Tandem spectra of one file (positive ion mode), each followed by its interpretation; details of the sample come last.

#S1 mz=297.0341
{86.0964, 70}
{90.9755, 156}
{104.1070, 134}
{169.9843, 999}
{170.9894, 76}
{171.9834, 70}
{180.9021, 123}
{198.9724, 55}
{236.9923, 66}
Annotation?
Reads as inorganic or metal-containing ion. RT = 0.2 min

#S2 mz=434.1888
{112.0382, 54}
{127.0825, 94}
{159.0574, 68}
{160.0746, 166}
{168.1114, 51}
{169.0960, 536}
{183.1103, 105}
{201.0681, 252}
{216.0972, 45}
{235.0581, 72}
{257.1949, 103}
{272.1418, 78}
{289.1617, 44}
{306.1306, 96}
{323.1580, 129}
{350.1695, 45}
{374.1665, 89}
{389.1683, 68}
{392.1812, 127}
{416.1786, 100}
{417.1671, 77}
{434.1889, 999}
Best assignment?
Best ion formula, uncertain: C17H32N5O4S2+. RT = 0.4 min.
Peak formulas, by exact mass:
- 112.0382 C5H6NO2+
- 159.0574 C6H11N2OS+
- 160.0746 C10H10NO+
- 168.1114 C8H14N3O+
- 169.0960 C8H13N2O2+
- 216.0972 C8H14N3O4+
- 257.1949 C12H25N4O2+
- 272.1418 C12H22N3O2S+
- 374.1665 C15H28N5O2S2+
- 434.1889 C17H32N5O4S2+ precursor

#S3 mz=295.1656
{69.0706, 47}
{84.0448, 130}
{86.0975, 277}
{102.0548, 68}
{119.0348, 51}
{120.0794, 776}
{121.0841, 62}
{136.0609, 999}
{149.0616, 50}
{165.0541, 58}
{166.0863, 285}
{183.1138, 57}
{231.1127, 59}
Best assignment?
Composition C15H23N2O4+; not identified further. This scan alone may not settle the call. RT = 1.1 min

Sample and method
Organism or sample type: Mus musculus
Mass spectrometer: impact
Preparation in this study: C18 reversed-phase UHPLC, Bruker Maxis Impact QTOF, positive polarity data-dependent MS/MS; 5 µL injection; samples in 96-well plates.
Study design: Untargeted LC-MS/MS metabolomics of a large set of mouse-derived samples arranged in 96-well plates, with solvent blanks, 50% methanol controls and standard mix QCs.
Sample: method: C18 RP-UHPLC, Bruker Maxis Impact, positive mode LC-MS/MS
